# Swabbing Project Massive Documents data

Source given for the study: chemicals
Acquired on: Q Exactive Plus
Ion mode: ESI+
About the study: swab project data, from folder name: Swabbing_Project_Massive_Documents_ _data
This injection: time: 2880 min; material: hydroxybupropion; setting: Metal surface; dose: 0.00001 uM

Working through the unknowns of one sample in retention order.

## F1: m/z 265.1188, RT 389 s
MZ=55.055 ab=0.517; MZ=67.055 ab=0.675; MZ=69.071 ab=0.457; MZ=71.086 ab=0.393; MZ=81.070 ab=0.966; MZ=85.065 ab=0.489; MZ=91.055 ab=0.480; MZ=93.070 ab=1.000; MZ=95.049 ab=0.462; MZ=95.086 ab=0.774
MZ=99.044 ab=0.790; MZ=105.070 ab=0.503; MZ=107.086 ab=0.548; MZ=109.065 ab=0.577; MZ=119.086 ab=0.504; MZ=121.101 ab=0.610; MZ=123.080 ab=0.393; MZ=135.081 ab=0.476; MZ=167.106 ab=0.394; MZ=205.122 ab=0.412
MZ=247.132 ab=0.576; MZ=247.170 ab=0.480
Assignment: The ion is C13H17N2O4+. This scan alone may not settle the call. Confidence 0.94.
Peak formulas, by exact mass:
  167.106 = C10H15O2+ (C3H2N2O2 lost)
  135.081 = C9H11O+ (C4H6N2O3 lost)
  121.101 = C9H13+ (C4H4N2O4 lost)
  119.086 = C9H11+ (C4H6N2O4 lost)
  109.065 = C7H9O+ (C6H8N2O3 lost)
  107.086 = C8H11+ (C5H6N2O4 lost)
  105.070 = C8H9+ (C5H8N2O4 lost)
  99.044 = C5H7O2+ (C8H10N2O2 lost)
  95.086 = C7H11+ (C6H6N2O4 lost)
  95.049 = C6H7O+ (C7H10N2O3 lost)
  93.070 = C7H9+ (C6H8N2O4 lost)
  91.055 = C7H7+ (C6H10N2O4 lost)
  85.065 = C5H9O+ (C8H8N2O3 lost)
  81.070 = C6H9+ (C7H8N2O4 lost)
  71.086 = C5H11+ (C8H6N2O4 lost)
  69.071 = C5H9+ (C8H8N2O4 lost)
  67.055 = C5H7+ (C8H10N2O4 lost)
  55.055 = C4H7+

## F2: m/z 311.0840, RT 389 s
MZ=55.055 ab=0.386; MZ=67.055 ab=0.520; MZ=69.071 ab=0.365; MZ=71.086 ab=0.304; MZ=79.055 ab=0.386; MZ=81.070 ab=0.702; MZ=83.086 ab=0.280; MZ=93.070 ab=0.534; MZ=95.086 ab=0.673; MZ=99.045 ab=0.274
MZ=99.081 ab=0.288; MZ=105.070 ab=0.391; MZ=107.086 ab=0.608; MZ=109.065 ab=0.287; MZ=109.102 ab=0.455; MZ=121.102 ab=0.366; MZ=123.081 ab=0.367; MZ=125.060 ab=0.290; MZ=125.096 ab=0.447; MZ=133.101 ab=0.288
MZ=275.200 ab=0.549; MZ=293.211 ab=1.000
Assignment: Low-mass fragments fit 109.102 C8H13+, 107.086 C8H11+, 105.070 C8H9+, 99.081 C6H11O+, 99.045 C5H7O2+, 95.086 C7H11+, 93.070 C7H9+, 83.086 C6H11+, 81.070 C6H9+, 79.055 C6H7+, 71.086 C5H11+, 69.071 C5H9+, 67.055 C5H7+, 55.055 C4H7+. Formula: undetermined. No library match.

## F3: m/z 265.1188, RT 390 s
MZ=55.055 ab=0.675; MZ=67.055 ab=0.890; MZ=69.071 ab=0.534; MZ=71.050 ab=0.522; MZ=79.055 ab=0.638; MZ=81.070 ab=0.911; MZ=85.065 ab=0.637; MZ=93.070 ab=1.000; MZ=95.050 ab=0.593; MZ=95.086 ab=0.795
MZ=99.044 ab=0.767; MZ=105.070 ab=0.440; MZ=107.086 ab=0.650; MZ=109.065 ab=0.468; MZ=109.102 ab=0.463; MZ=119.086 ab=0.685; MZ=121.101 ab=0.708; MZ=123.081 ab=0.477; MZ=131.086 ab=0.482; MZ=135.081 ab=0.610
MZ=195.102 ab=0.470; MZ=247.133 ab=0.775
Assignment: The ion is C13H17N2O4+. This scan alone may not settle the call. Confidence 0.94.
Peak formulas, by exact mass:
  195.102 = C11H15O3+ (C2H2N2O lost)
  135.081 = C9H11O+ (C4H6N2O3 lost)
  131.086 = C10H11+ (C3H6N2O4 lost)
  121.101 = C9H13+ (C4H4N2O4 lost)
  119.086 = C9H11+ (C4H6N2O4 lost)
  109.102 = C8H13+ (C5H4N2O4 lost)
  109.065 = C7H9O+ (C6H8N2O3 lost)
  107.086 = C8H11+ (C5H6N2O4 lost)
  105.070 = C8H9+ (C5H8N2O4 lost)
  99.044 = C5H7O2+ (C8H10N2O2 lost)
  95.086 = C7H11+ (C6H6N2O4 lost)
  95.050 = C6H7O+ (C7H10N2O3 lost)
  93.070 = C7H9+ (C6H8N2O4 lost)
  85.065 = C5H9O+ (C8H8N2O3 lost)
  81.070 = C6H9+ (C7H8N2O4 lost)
  79.055 = C6H7+ (C7H10N2O4 lost)
  71.050 = C4H7O+ (C9H10N2O3 lost)
  69.071 = C5H9+ (C8H8N2O4 lost)
  67.055 = C5H7+ (C8H10N2O4 lost)
  55.055 = C4H7+

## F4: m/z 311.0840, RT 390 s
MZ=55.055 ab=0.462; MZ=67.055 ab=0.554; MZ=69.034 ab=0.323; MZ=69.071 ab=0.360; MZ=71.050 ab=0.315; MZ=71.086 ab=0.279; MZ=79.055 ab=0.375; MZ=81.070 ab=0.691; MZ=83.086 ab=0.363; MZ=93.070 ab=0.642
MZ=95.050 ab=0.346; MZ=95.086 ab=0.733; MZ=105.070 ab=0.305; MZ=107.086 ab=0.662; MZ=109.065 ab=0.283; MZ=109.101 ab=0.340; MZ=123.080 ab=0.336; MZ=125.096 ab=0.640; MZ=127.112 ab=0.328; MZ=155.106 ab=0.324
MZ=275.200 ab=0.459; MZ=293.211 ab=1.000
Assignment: Low-mass fragments fit 109.101 C8H13+, 107.086 C8H11+, 105.070 C8H9+, 95.086 C7H11+, 93.070 C7H9+, 83.086 C6H11+, 81.070 C6H9+, 79.055 C6H7+, 71.086 C5H11+, 71.050 C4H7O+, 69.071 C5H9+, 69.034 C4H5O+, 67.055 C5H7+, 55.055 C4H7+. Formula: undetermined. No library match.

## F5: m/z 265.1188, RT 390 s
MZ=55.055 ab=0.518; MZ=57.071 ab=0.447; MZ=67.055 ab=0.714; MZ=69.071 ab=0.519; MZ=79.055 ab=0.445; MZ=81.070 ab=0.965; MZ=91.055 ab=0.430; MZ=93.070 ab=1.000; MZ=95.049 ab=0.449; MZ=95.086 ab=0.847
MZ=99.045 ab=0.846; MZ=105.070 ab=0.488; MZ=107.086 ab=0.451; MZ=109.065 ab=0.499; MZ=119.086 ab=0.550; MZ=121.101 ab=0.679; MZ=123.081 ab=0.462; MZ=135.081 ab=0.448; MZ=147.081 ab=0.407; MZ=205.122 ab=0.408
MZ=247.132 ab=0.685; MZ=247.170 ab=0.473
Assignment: The ion is C13H17N2O4+. This scan alone may not settle the call. Confidence 0.94.
Peak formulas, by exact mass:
  147.081 = C10H11O+ (C3H6N2O3 lost)
  135.081 = C9H11O+ (C4H6N2O3 lost)
  121.101 = C9H13+ (C4H4N2O4 lost)
  119.086 = C9H11+ (C4H6N2O4 lost)
  109.065 = C7H9O+ (C6H8N2O3 lost)
  107.086 = C8H11+ (C5H6N2O4 lost)
  105.070 = C8H9+ (C5H8N2O4 lost)
  99.045 = C5H7O2+ (C8H10N2O2 lost)
  95.086 = C7H11+ (C6H6N2O4 lost)
  95.049 = C6H7O+ (C7H10N2O3 lost)
  93.070 = C7H9+ (C6H8N2O4 lost)
  91.055 = C7H7+ (C6H10N2O4 lost)
  81.070 = C6H9+ (C7H8N2O4 lost)
  79.055 = C6H7+ (C7H10N2O4 lost)
  69.071 = C5H9+ (C8H8N2O4 lost)
  67.055 = C5H7+ (C8H10N2O4 lost)
  57.071 = C4H9+
  55.055 = C4H7+

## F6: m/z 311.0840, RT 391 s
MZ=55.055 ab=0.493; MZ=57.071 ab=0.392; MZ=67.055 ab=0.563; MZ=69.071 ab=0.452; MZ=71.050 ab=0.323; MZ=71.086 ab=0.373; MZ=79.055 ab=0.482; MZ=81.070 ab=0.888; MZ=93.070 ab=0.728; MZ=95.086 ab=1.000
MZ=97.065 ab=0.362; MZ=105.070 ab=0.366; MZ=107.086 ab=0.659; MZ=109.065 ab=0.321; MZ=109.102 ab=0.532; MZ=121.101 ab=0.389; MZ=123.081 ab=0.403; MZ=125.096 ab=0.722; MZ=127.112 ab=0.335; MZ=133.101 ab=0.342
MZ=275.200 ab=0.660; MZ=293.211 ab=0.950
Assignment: Low-mass fragments fit 109.102 C8H13+, 107.086 C8H11+, 105.070 C8H9+, 95.086 C7H11+, 93.070 C7H9+, 81.070 C6H9+, 79.055 C6H7+, 71.086 C5H11+, 71.050 C4H7O+, 69.071 C5H9+, 67.055 C5H7+, 57.071 C4H9+, 55.055 C4H7+. Formula: undetermined. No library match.

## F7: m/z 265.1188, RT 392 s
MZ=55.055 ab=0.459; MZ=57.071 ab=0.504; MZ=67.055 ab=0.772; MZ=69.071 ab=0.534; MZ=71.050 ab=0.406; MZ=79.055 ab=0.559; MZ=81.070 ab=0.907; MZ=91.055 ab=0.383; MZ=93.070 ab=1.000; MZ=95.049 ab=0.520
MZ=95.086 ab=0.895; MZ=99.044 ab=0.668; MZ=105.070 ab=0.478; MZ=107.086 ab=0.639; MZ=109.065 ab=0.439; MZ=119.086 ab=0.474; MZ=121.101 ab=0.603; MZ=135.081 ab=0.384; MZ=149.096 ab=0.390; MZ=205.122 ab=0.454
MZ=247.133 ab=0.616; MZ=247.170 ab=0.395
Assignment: The ion is C13H17N2O4+. This scan alone may not settle the call. Confidence 0.94.
Peak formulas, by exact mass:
  149.096 = C10H13O+ (C3H4N2O3 lost)
  135.081 = C9H11O+ (C4H6N2O3 lost)
  121.101 = C9H13+ (C4H4N2O4 lost)
  119.086 = C9H11+ (C4H6N2O4 lost)
  109.065 = C7H9O+ (C6H8N2O3 lost)
  107.086 = C8H11+ (C5H6N2O4 lost)
  105.070 = C8H9+ (C5H8N2O4 lost)
  99.044 = C5H7O2+ (C8H10N2O2 lost)
  95.086 = C7H11+ (C6H6N2O4 lost)
  95.049 = C6H7O+ (C7H10N2O3 lost)
  93.070 = C7H9+ (C6H8N2O4 lost)
  91.055 = C7H7+ (C6H10N2O4 lost)
  81.070 = C6H9+ (C7H8N2O4 lost)
  79.055 = C6H7+ (C7H10N2O4 lost)
  71.050 = C4H7O+ (C9H10N2O3 lost)
  69.071 = C5H9+ (C8H8N2O4 lost)
  67.055 = C5H7+ (C8H10N2O4 lost)
  57.071 = C4H9+
  55.055 = C4H7+

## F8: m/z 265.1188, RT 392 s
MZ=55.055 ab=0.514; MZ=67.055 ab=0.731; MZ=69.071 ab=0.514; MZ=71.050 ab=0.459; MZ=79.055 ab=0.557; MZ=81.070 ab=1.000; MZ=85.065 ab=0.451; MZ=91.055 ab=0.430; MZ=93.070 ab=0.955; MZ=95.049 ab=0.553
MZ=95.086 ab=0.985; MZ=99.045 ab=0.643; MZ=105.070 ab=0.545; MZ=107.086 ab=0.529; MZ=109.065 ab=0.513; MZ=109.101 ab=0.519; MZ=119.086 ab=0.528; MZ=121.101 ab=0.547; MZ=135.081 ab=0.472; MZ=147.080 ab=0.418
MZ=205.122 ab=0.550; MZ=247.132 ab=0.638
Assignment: The ion is C13H17N2O4+. This scan alone may not settle the call. Confidence 0.93.
Peak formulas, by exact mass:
  147.080 = C10H11O+ (C3H6N2O3 lost)
  135.081 = C9H11O+ (C4H6N2O3 lost)
  121.101 = C9H13+ (C4H4N2O4 lost)
  119.086 = C9H11+ (C4H6N2O4 lost)
  109.101 = C8H13+ (C5H4N2O4 lost)
  109.065 = C7H9O+ (C6H8N2O3 lost)
  107.086 = C8H11+ (C5H6N2O4 lost)
  105.070 = C8H9+ (C5H8N2O4 lost)
  99.045 = C5H7O2+ (C8H10N2O2 lost)
  95.086 = C7H11+ (C6H6N2O4 lost)
  95.049 = C6H7O+ (C7H10N2O3 lost)
  93.070 = C7H9+ (C6H8N2O4 lost)
  91.055 = C7H7+ (C6H10N2O4 lost)
  85.065 = C5H9O+ (C8H8N2O3 lost)
  81.070 = C6H9+ (C7H8N2O4 lost)
  79.055 = C6H7+ (C7H10N2O4 lost)
  71.050 = C4H7O+ (C9H10N2O3 lost)
  69.071 = C5H9+ (C8H8N2O4 lost)
  67.055 = C5H7+ (C8H10N2O4 lost)
  55.055 = C4H7+

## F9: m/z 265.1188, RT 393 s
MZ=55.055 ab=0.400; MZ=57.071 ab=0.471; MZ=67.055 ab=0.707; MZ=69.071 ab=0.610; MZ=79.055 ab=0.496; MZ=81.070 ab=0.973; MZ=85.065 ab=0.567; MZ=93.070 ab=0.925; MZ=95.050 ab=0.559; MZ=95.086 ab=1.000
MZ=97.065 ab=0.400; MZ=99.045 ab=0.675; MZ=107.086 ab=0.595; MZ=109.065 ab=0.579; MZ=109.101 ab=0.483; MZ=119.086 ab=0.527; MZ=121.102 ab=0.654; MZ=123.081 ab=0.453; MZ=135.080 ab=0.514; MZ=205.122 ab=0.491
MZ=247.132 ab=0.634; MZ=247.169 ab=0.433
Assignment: The ion is C13H17N2O4+. This scan alone may not settle the call. Confidence 0.94.
Peak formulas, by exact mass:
  135.080 = C9H11O+ (C4H6N2O3 lost)
  121.102 = C9H13+ (C4H4N2O4 lost)
  119.086 = C9H11+ (C4H6N2O4 lost)
  109.101 = C8H13+ (C5H4N2O4 lost)
  109.065 = C7H9O+ (C6H8N2O3 lost)
  107.086 = C8H11+ (C5H6N2O4 lost)
  99.045 = C5H7O2+ (C8H10N2O2 lost)
  97.065 = C6H9O+ (C7H8N2O3 lost)
  95.086 = C7H11+ (C6H6N2O4 lost)
  95.050 = C6H7O+ (C7H10N2O3 lost)
  93.070 = C7H9+ (C6H8N2O4 lost)
  85.065 = C5H9O+ (C8H8N2O3 lost)
  81.070 = C6H9+ (C7H8N2O4 lost)
  79.055 = C6H7+ (C7H10N2O4 lost)
  69.071 = C5H9+ (C8H8N2O4 lost)
  67.055 = C5H7+ (C8H10N2O4 lost)
  57.071 = C4H9+
  55.055 = C4H7+

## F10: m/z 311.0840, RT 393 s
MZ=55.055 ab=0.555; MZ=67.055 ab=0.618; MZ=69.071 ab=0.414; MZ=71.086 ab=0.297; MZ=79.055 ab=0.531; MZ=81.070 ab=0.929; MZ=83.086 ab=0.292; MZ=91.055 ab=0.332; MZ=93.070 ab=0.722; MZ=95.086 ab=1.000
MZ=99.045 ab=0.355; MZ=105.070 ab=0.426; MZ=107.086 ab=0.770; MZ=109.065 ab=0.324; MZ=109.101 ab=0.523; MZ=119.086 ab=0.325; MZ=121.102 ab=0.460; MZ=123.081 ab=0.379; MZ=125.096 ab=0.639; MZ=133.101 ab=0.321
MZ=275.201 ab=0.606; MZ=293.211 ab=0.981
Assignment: Low-mass fragments fit 119.086 C9H11+, 109.101 C8H13+, 107.086 C8H11+, 105.070 C8H9+, 95.086 C7H11+, 93.070 C7H9+, 91.055 C7H7+, 83.086 C6H11+, 81.070 C6H9+, 79.055 C6H7+, 71.086 C5H11+, 69.071 C5H9+, 67.055 C5H7+, 55.055 C4H7+. Often a marker: 91.055 (benzyl or tropylium); isomers are possible. Formula: undetermined. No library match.

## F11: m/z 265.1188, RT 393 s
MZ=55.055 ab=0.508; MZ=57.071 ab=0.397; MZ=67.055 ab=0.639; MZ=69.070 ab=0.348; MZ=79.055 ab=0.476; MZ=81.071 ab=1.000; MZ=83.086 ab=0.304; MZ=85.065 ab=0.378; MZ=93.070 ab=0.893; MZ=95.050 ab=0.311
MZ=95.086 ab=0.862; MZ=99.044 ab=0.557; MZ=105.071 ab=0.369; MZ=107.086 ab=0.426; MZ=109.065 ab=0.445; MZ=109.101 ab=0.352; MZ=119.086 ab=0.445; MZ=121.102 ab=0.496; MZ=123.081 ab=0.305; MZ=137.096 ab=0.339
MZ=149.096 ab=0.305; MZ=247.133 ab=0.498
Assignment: The ion is C13H17N2O4+. This scan alone may not settle the call. Confidence 0.94.
Peak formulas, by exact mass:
  149.096 = C10H13O+ (C3H4N2O3 lost)
  137.096 = C9H13O+ (C4H4N2O3 lost)
  121.102 = C9H13+ (C4H4N2O4 lost)
  119.086 = C9H11+ (C4H6N2O4 lost)
  109.101 = C8H13+ (C5H4N2O4 lost)
  109.065 = C7H9O+ (C6H8N2O3 lost)
  107.086 = C8H11+ (C5H6N2O4 lost)
  105.071 = C8H9+ (C5H8N2O4 lost)
  99.044 = C5H7O2+ (C8H10N2O2 lost)
  95.086 = C7H11+ (C6H6N2O4 lost)
  95.050 = C6H7O+ (C7H10N2O3 lost)
  93.070 = C7H9+ (C6H8N2O4 lost)
  85.065 = C5H9O+ (C8H8N2O3 lost)
  83.086 = C6H11+ (C7H6N2O4 lost)
  81.071 = C6H9+ (C7H8N2O4 lost)
  79.055 = C6H7+ (C7H10N2O4 lost)
  69.070 = C5H9+ (C8H8N2O4 lost)
  67.055 = C5H7+ (C8H10N2O4 lost)
  57.071 = C4H9+
  55.055 = C4H7+

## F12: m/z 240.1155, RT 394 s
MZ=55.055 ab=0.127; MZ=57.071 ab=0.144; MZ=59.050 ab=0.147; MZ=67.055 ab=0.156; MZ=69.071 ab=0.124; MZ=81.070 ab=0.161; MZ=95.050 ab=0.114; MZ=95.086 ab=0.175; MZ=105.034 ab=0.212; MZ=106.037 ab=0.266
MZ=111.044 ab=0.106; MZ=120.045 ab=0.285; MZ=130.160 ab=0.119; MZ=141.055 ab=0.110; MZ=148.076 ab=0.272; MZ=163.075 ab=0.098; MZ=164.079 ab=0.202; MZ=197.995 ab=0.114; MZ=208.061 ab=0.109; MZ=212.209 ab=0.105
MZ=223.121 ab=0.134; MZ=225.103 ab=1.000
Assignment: Low-mass fragments fit 95.086 C7H11+, 95.050 C6H7O+, 81.070 C6H9+, 69.071 C5H9+, 67.055 C5H7+, 59.050 C3H7O+, 57.071 C4H9+, 55.055 C4H7+. Formula: undetermined. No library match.

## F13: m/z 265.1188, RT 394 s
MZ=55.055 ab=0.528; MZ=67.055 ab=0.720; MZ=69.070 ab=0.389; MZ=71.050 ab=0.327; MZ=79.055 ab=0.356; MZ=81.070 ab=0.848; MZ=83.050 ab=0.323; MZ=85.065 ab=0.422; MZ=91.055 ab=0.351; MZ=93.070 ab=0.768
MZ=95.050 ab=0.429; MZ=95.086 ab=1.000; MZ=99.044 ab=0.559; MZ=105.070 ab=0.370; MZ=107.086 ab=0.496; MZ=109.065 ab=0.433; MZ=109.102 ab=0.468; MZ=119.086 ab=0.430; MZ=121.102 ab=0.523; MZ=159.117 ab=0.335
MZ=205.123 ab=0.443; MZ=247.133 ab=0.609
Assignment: The ion is C13H17N2O4+. This scan alone may not settle the call. Confidence 0.93.
Peak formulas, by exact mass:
  159.117 = C12H15+ (CH2N2O4 lost)
  121.102 = C9H13+ (C4H4N2O4 lost)
  119.086 = C9H11+ (C4H6N2O4 lost)
  109.102 = C8H13+ (C5H4N2O4 lost)
  109.065 = C7H9O+ (C6H8N2O3 lost)
  107.086 = C8H11+ (C5H6N2O4 lost)
  105.070 = C8H9+ (C5H8N2O4 lost)
  99.044 = C5H7O2+ (C8H10N2O2 lost)
  95.086 = C7H11+ (C6H6N2O4 lost)
  95.050 = C6H7O+ (C7H10N2O3 lost)
  93.070 = C7H9+ (C6H8N2O4 lost)
  91.055 = C7H7+ (C6H10N2O4 lost)
  85.065 = C5H9O+ (C8H8N2O3 lost)
  83.050 = C5H7O+ (C8H10N2O3 lost)
  81.070 = C6H9+ (C7H8N2O4 lost)
  79.055 = C6H7+ (C7H10N2O4 lost)
  71.050 = C4H7O+ (C9H10N2O3 lost)
  69.070 = C5H9+ (C8H8N2O4 lost)
  67.055 = C5H7+ (C8H10N2O4 lost)
  55.055 = C4H7+

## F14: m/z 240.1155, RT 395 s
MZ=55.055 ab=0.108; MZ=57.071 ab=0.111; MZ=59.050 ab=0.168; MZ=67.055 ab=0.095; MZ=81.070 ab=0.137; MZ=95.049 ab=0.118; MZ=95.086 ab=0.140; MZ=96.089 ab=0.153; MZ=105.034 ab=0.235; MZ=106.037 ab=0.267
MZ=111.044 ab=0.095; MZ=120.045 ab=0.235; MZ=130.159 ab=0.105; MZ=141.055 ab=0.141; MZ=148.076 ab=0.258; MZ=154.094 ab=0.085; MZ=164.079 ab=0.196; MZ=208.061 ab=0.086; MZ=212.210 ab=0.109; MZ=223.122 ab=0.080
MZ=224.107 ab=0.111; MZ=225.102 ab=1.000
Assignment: Low-mass fragments fit 95.086 C7H11+, 81.070 C6H9+, 67.055 C5H7+, 59.050 C3H7O+, 57.071 C4H9+, 55.055 C4H7+. Formula: undetermined. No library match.

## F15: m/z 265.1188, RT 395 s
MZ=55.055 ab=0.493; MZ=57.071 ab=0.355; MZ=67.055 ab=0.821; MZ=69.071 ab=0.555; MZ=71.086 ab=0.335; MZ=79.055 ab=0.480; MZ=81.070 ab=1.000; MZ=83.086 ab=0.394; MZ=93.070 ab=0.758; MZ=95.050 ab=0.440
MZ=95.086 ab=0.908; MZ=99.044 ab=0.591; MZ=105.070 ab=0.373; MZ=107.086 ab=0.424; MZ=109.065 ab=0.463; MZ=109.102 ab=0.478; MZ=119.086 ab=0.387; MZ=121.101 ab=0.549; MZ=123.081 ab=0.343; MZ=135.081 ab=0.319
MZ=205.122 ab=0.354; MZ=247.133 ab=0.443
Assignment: The ion is C13H17N2O4+. This scan alone may not settle the call. Confidence 0.93.
Peak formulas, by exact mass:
  135.081 = C9H11O+ (C4H6N2O3 lost)
  121.101 = C9H13+ (C4H4N2O4 lost)
  119.086 = C9H11+ (C4H6N2O4 lost)
  109.102 = C8H13+ (C5H4N2O4 lost)
  109.065 = C7H9O+ (C6H8N2O3 lost)
  107.086 = C8H11+ (C5H6N2O4 lost)
  105.070 = C8H9+ (C5H8N2O4 lost)
  99.044 = C5H7O2+ (C8H10N2O2 lost)
  95.086 = C7H11+ (C6H6N2O4 lost)
  95.050 = C6H7O+ (C7H10N2O3 lost)
  93.070 = C7H9+ (C6H8N2O4 lost)
  83.086 = C6H11+ (C7H6N2O4 lost)
  81.070 = C6H9+ (C7H8N2O4 lost)
  79.055 = C6H7+ (C7H10N2O4 lost)
  71.086 = C5H11+ (C8H6N2O4 lost)
  69.071 = C5H9+ (C8H8N2O4 lost)
  67.055 = C5H7+ (C8H10N2O4 lost)
  57.071 = C4H9+
  55.055 = C4H7+

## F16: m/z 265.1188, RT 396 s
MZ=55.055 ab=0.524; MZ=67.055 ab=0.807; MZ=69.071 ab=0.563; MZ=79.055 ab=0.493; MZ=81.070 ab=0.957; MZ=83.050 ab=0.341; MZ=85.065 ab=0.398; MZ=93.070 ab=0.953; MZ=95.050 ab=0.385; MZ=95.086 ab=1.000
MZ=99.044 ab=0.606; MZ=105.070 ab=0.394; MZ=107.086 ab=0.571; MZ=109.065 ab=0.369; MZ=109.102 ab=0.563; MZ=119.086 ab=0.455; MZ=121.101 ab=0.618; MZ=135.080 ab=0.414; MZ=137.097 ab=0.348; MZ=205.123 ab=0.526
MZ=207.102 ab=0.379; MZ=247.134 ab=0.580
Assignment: The ion is C13H17N2O4+. This scan alone may not settle the call. Confidence 0.93.
Peak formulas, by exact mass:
  207.102 = C12H15O3+ (CH2N2O lost)
  137.097 = C9H13O+ (C4H4N2O3 lost)
  135.080 = C9H11O+ (C4H6N2O3 lost)
  121.101 = C9H13+ (C4H4N2O4 lost)
  119.086 = C9H11+ (C4H6N2O4 lost)
  109.102 = C8H13+ (C5H4N2O4 lost)
  109.065 = C7H9O+ (C6H8N2O3 lost)
  107.086 = C8H11+ (C5H6N2O4 lost)
  105.070 = C8H9+ (C5H8N2O4 lost)
  99.044 = C5H7O2+ (C8H10N2O2 lost)
  95.086 = C7H11+ (C6H6N2O4 lost)
  95.050 = C6H7O+ (C7H10N2O3 lost)
  93.070 = C7H9+ (C6H8N2O4 lost)
  85.065 = C5H9O+ (C8H8N2O3 lost)
  83.050 = C5H7O+ (C8H10N2O3 lost)
  81.070 = C6H9+ (C7H8N2O4 lost)
  79.055 = C6H7+ (C7H10N2O4 lost)
  69.071 = C5H9+ (C8H8N2O4 lost)
  67.055 = C5H7+ (C8H10N2O4 lost)
  55.055 = C4H7+

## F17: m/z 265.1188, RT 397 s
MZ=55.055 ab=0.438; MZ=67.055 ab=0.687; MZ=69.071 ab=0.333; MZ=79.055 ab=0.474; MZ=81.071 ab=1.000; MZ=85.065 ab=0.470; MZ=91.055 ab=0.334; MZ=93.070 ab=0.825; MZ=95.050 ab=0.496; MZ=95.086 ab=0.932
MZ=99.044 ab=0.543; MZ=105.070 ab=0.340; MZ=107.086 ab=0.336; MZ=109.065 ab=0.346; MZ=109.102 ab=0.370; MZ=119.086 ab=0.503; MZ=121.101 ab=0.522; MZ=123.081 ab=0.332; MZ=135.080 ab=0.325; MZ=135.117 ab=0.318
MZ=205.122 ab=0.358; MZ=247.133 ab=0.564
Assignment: The ion is C13H17N2O4+. This scan alone may not settle the call. Confidence 0.94.
Peak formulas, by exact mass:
  135.117 = C10H15+ (C3H2N2O4 lost)
  135.080 = C9H11O+ (C4H6N2O3 lost)
  121.101 = C9H13+ (C4H4N2O4 lost)
  119.086 = C9H11+ (C4H6N2O4 lost)
  109.102 = C8H13+ (C5H4N2O4 lost)
  109.065 = C7H9O+ (C6H8N2O3 lost)
  107.086 = C8H11+ (C5H6N2O4 lost)
  105.070 = C8H9+ (C5H8N2O4 lost)
  99.044 = C5H7O2+ (C8H10N2O2 lost)
  95.086 = C7H11+ (C6H6N2O4 lost)
  95.050 = C6H7O+ (C7H10N2O3 lost)
  93.070 = C7H9+ (C6H8N2O4 lost)
  91.055 = C7H7+ (C6H10N2O4 lost)
  85.065 = C5H9O+ (C8H8N2O3 lost)
  81.071 = C6H9+ (C7H8N2O4 lost)
  79.055 = C6H7+ (C7H10N2O4 lost)
  69.071 = C5H9+ (C8H8N2O4 lost)
  67.055 = C5H7+ (C8H10N2O4 lost)
  55.055 = C4H7+

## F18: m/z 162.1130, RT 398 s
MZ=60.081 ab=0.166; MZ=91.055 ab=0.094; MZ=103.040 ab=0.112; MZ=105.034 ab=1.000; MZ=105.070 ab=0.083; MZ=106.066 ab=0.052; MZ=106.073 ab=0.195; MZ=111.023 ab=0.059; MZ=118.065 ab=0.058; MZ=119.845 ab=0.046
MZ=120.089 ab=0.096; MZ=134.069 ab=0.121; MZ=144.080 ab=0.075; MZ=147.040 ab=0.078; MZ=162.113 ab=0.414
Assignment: Ion formula probably C7H16NO3+.

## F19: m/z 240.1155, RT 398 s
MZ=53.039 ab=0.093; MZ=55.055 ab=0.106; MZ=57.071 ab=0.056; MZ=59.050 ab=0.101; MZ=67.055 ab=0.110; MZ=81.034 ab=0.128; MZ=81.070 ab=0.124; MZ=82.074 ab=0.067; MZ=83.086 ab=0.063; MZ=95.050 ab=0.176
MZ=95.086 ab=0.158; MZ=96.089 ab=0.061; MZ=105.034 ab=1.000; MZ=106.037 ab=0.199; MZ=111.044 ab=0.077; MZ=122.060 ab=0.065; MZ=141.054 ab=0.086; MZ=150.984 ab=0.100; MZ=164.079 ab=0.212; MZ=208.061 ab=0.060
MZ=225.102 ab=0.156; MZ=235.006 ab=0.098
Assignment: Ion formula probably C13H19ClNO+. Confidence 0.65.
Peak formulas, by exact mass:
  122.060 = C7H8NO+ (C6H11Cl lost)
  105.034 = C7H5O+ (C6H14ClN lost)
  95.086 = C7H11+ (C6H8ClNO lost)
  95.050 = C6H7O+ (C7H12ClN lost)
  83.086 = C6H11+ (C7H8ClNO lost)
  81.070 = C6H9+ (C7H10ClNO lost)
  81.034 = C5H5O+ (C8H14ClN lost)
  67.055 = C5H7+ (C8H12ClNO lost)
  59.050 = C3H7O+ (C10H12ClN lost)
  57.071 = C4H9+ (C9H10ClNO lost)
  55.055 = C4H7+ (C9H12ClNO lost)
  53.039 = C4H5+ (C9H14ClNO lost)

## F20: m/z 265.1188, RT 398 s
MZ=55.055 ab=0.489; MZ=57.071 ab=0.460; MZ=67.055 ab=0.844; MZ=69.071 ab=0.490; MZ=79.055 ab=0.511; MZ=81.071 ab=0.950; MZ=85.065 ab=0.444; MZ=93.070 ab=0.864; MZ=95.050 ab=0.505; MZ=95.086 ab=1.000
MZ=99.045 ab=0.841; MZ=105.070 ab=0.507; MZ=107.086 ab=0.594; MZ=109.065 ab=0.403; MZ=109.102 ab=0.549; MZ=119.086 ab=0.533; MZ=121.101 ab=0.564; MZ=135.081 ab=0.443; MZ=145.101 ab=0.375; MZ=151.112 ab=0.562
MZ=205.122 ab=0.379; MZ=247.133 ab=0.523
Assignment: The ion is C13H17N2O4+. This scan alone may not settle the call. Confidence 0.93.
Peak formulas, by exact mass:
  151.112 = C10H15O+ (C3H2N2O3 lost)
  145.101 = C11H13+ (C2H4N2O4 lost)
  135.081 = C9H11O+ (C4H6N2O3 lost)
  121.101 = C9H13+ (C4H4N2O4 lost)
  119.086 = C9H11+ (C4H6N2O4 lost)
  109.102 = C8H13+ (C5H4N2O4 lost)
  109.065 = C7H9O+ (C6H8N2O3 lost)
  107.086 = C8H11+ (C5H6N2O4 lost)
  105.070 = C8H9+ (C5H8N2O4 lost)
  99.045 = C5H7O2+ (C8H10N2O2 lost)
  95.086 = C7H11+ (C6H6N2O4 lost)
  95.050 = C6H7O+ (C7H10N2O3 lost)
  93.070 = C7H9+ (C6H8N2O4 lost)
  85.065 = C5H9O+ (C8H8N2O3 lost)
  81.071 = C6H9+ (C7H8N2O4 lost)
  79.055 = C6H7+ (C7H10N2O4 lost)
  69.071 = C5H9+ (C8H8N2O4 lost)
  67.055 = C5H7+ (C8H10N2O4 lost)
  57.071 = C4H9+
  55.055 = C4H7+

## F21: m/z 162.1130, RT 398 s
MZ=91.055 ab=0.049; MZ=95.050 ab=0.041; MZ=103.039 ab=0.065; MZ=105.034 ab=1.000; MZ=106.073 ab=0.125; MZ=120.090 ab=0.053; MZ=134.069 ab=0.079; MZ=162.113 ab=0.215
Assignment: Ion formula probably C7H16NO3+. Some main peaks are unassigned, so the spectrum may be mixed.

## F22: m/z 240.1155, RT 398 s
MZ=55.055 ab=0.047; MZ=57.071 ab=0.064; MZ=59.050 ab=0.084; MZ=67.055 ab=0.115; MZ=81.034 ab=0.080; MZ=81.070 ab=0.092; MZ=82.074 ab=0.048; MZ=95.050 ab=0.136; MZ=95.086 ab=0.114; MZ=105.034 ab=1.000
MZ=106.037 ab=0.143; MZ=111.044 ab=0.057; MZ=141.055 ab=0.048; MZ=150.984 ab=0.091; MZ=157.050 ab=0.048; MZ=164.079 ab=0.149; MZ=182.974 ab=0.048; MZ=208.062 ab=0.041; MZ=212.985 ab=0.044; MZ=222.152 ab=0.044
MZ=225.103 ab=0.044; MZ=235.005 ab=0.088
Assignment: Ion formula probably C13H19ClNO+. Confidence 0.79.
Peak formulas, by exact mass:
  105.034 = C7H5O+ (C6H14ClN lost)
  95.086 = C7H11+ (C6H8ClNO lost)
  95.050 = C6H7O+ (C7H12ClN lost)
  81.070 = C6H9+ (C7H10ClNO lost)
  81.034 = C5H5O+ (C8H14ClN lost)
  67.055 = C5H7+ (C8H12ClNO lost)
  59.050 = C3H7O+ (C10H12ClN lost)
  57.071 = C4H9+ (C9H10ClNO lost)
  55.055 = C4H7+ (C9H12ClNO lost)
